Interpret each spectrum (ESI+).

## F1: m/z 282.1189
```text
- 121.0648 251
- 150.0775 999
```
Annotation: Best ion formula, uncertain: C11H16N5O4+. Estimated probability 0.82. Retention 1.2 min.
Fragment ions: 150.0775 C6H8N5+; 121.0648 C8H9O+

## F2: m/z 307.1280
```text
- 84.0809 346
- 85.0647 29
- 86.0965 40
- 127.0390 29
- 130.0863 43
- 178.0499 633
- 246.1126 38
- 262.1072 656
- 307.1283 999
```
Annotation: Ion C15H19N2O5+, likely [M+H]+ of C15H18N2O5; structure open. Estimated probability 0.75. Retention 1.2 min.
Fragment ions: 307.1283 C15H19N2O5+ (precursor); 262.1072 C14H16NO4+ (loss of CH3NO); 246.1126 C14H16NO3+ (loss of CH3NO2); 178.0499 C9H8NO3+; 130.0863 C6H12NO2+; 127.0390 C6H7O3+; 86.0965 C5H12N+; 85.0647 C5H9O+; 84.0809 C5H10N+

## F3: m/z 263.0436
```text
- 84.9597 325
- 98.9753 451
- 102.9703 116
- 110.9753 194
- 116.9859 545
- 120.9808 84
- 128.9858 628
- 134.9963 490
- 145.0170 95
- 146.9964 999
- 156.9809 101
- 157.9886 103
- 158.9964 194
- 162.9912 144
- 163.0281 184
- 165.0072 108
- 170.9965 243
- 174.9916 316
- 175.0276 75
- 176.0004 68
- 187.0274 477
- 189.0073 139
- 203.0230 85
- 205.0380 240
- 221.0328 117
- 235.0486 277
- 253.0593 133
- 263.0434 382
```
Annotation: Probably not a sample metabolite as such: calcium adduct ion, CaC8H15O7+. Estimated probability 0.86. Retention 2.3 min.

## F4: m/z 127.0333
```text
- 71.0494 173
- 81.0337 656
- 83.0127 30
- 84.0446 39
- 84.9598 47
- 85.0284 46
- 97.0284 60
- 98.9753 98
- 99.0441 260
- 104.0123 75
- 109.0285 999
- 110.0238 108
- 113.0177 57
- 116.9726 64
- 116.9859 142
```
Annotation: No confident formula. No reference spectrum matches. Retention 2.4 min.

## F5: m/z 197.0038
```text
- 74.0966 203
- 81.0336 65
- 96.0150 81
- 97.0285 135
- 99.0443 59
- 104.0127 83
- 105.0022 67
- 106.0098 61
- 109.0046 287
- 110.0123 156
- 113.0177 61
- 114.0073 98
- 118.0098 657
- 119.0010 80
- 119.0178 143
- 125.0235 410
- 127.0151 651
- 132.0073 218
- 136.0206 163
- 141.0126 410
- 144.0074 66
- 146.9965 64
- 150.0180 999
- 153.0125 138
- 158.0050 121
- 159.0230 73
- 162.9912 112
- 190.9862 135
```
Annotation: Fragments with one fitting formula: 125.0235 C6H5O3+, 97.0285 C5H5O2+. No confident formula. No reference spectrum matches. Retention 2.9 min.

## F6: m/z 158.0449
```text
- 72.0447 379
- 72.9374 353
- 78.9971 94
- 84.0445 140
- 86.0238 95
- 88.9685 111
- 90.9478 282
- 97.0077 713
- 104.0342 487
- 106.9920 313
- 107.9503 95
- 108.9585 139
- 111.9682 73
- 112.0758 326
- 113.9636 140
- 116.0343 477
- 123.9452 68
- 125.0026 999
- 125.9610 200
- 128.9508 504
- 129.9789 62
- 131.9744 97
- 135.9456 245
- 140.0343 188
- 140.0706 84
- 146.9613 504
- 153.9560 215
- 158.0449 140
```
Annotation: Best ion formula, uncertain: C6H8NO4+. Some main peaks are unassigned, so the spectrum may be mixed. Retention 3.0 min.

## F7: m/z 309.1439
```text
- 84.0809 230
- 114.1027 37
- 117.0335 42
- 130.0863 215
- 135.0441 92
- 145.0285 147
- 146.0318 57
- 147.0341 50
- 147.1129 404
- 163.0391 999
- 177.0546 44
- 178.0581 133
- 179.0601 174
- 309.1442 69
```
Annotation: Tentatively Caffeoyl lysine, NC(CCCCNC(=O)C=Cc1ccc(O)c(O)c1)C(=O)O (C15H20N2O5, [M+H]+). Estimated probability 0.53. Retention 7.7 min.
Structure candidates for C15H20N2O5 [M+H]+, most likely first: Caffeoyl lysine, NC(CCCCNC(=O)C=Cc1ccc(O)c(O)c1)C(=O)O 0.53; NCCCCC(NC(=O)C=Cc1ccc(O)c(O)c1)C(=O)O (in silico) 0.08; other 0.39
Fragment ions: 309.1442 C15H21N2O5+ (precursor); 179.0601 C12H7N2+; 177.0546 C10H9O3+; 163.0391 C9H7O3+; 147.1129 C6H15N2O2+; 145.0285 C9H5O2+; 135.0441 C8H7O2+; 130.0863 C6H12NO2+; 117.0335 C8H5O+; 84.0809 C5H10N+

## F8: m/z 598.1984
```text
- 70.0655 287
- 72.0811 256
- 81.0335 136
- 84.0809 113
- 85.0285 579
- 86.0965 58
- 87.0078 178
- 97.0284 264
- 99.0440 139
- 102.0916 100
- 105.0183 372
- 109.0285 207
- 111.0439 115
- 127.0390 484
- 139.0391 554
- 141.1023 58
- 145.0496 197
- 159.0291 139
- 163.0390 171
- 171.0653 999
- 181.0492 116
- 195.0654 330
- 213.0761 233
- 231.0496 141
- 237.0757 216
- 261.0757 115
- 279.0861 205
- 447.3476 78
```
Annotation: Best ion formula, uncertain: C23H36NO17+. Estimated probability 0.87. Retention 7.7 min.
Fragment ions: 279.0861 C14H15O6+; 261.0757 C14H13O5+; 237.0757 C12H13O5+; 231.0496 C9H11O7+; 213.0761 C10H13O5+; 195.0654 C10H11O4+; 181.0492 C9H9O4+; 171.0653 C8H11O4+; 163.0390 C9H7O3+; 159.0291 C6H7O5+; 145.0496 C6H9O4+; 139.0391 C7H7O3+; 127.0390 C6H7O3+; 111.0439 C6H7O2+; 109.0285 C6H5O2+; 105.0183 C3H5O4+; 99.0440 C5H7O2+; 97.0284 C5H5O2+; 87.0078 C3H3O3+; 85.0285 C4H5O2+; 81.0335 C5H5O+

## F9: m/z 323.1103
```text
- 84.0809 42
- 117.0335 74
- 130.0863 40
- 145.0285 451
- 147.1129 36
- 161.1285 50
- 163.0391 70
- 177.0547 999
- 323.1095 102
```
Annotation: No confident formula. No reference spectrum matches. Retention 7.8 min.

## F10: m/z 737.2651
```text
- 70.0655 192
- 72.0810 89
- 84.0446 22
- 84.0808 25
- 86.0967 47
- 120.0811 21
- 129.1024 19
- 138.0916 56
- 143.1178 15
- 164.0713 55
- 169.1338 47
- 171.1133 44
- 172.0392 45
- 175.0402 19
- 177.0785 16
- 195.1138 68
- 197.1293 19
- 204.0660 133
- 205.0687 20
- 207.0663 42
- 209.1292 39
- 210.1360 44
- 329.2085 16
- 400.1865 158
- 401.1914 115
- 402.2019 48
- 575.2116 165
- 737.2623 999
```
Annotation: Neutral losses: C6H10O5 to 575.2116. Fragments with one fitting formula: 169.1338 C9H17N2O+, 138.0916 C8H12NO+, 129.1024 C6H13N2O+, 120.0811 C8H10N+, 86.0967 C5H12N+, 84.0808 C5H10N+, 84.0446 C4H6NO+, 72.0810 C4H10N+, 70.0655 C4H8N+. Often a marker: 86.0967 (leucine or isoleucine immonium), 70.0655 (proline immonium); isomers are possible. No confident formula. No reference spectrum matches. Retention 8.0 min.

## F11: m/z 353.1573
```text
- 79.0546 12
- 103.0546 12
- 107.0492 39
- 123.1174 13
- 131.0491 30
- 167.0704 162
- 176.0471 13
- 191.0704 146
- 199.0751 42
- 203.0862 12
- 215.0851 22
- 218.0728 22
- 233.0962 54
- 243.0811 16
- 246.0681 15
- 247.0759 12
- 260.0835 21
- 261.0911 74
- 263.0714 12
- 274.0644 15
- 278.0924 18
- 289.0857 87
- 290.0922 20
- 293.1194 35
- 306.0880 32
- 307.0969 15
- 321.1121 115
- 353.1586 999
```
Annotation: Fragments with one fitting formula: 123.1174 C9H15+, 107.0492 C7H7O+, 103.0546 C8H7+, 79.0546 C6H7+. No confident formula. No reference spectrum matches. Retention 8.2 min.

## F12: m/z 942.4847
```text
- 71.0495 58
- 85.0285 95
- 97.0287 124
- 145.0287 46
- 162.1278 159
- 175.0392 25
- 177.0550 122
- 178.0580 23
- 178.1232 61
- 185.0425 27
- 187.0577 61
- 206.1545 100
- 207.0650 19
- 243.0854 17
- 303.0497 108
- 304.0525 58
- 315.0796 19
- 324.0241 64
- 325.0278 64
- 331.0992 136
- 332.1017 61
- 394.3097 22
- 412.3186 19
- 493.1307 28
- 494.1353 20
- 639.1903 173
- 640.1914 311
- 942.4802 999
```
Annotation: Fragments with one fitting formula: 162.1278 C11H16N+, 97.0287 C5H5O2+, 85.0285 C4H5O2+, 71.0495 C4H7O+. No confident formula. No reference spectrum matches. Retention 8.8 min.

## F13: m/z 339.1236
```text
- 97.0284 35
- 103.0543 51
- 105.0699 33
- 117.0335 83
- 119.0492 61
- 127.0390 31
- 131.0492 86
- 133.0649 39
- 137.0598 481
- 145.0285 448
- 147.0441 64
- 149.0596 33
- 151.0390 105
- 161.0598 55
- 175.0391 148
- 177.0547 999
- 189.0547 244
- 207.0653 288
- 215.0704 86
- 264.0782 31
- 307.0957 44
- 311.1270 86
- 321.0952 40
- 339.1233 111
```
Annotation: Ion C20H19O5+, likely [M+H]+ of C20H18O5; structure open. Estimated probability 0.72. Retention 8.9 min.
Fragment ions: 339.1233 C20H19O5+ (precursor); 311.1270 C19H19O4+ (loss of CO); 307.0957 C19H15O4+ (loss of CH4O); 215.0704 C13H11O3+; 207.0653 C11H11O4+; 189.0547 C11H9O3+; 177.0547 C10H9O3+; 175.0391 C10H7O3+; 161.0598 C10H9O2+; 151.0390 C8H7O3+; 147.0441 C9H7O2+; 145.0285 C9H5O2+; 137.0598 C8H9O2+; 131.0492 C9H7O+; 119.0492 C8H7O+; 117.0335 C8H5O+; 103.0543 C8H7+

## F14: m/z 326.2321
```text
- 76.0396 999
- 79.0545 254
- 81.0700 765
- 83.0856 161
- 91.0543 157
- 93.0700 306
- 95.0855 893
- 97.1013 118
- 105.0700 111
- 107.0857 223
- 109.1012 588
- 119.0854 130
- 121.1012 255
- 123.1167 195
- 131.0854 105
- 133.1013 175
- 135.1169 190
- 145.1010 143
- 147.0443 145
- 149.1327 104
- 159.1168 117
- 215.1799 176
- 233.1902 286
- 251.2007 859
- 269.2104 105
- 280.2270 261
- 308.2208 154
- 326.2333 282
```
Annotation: Tentatively the lipid FA 16:2;O amide of glycine (C18H31NO4, [M+H]+). Estimated probability 0.70. Retention 9.4 min.
Fragment ions: 326.2333 C18H32NO4+ (precursor); 308.2208 C18H30NO3+ (loss of H2O); 280.2270 C17H30NO2+ (loss of CH2O2); 269.2104 C16H29O3+ (loss of C2H3NO); 251.2007 C16H27O2+ (loss of C2H5NO2); 233.1902 C16H25O+ (loss of C2H7NO3); 215.1799 C16H23+; 159.1168 C12H15+; 149.1327 C11H17+; 147.0443 C9H7O2+; 145.1010 C11H13+; 135.1169 C10H15+; 133.1013 C10H13+; 131.0854 C10H11+; 123.1167 C9H15+; 121.1012 C9H13+; 119.0854 C9H11+; 109.1012 C8H13+; 107.0857 C8H11+; 105.0700 C8H9+; 97.1013 C7H13+; 95.0855 C7H11+; 93.0700 C7H9+; 91.0543 C7H7+; 83.0856 C6H11+; 81.0700 C6H9+; 79.0545 C6H7+; 76.0396 C2H6NO2+

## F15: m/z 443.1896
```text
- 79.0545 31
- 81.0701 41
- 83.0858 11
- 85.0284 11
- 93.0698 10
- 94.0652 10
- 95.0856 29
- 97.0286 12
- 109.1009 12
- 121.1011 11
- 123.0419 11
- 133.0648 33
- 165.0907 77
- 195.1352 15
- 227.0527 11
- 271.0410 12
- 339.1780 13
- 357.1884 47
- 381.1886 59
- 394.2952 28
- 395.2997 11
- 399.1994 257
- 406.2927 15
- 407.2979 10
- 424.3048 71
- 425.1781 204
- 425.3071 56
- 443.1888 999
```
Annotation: Best ion formula, uncertain: C17H27N6O8+. This spectrum alone may not be enough to confirm it. Estimated probability 0.52. Retention 9.6 min.
Fragment ions: 443.1888 C17H27N6O8+ (precursor); 425.1781 C17H25N6O7+ (loss of H2O); 399.1994 C16H27N6O6+ (loss of CO2); 381.1886 C16H25N6O5+ (loss of CH2O3); 357.1884 C14H25N6O5+ (loss of C3H2O3); 271.0410 C7H7N6O6+; 227.0527 C6H7N6O4+; 195.1352 C8H15N6+; 165.0907 C10H13O2+; 133.0648 C9H9O+; 121.1011 C9H13+; 109.1009 C8H13+; 97.0286 C5H5O2+; 95.0856 C7H11+; 93.0698 C7H9+; 85.0284 C4H5O2+; 83.0858 C6H11+; 81.0701 C6H9+; 79.0545 C6H7+

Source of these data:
Organism or sample type: Solanum lycopersicum
Mass spectrometer: Q Exactive
Sample metadata: material: Stem; method: Scherzo column, positive ESI, Q Exactive; extract: methanol-water (1:1)
Study: Tomato Endophyte Positive Mode
Repository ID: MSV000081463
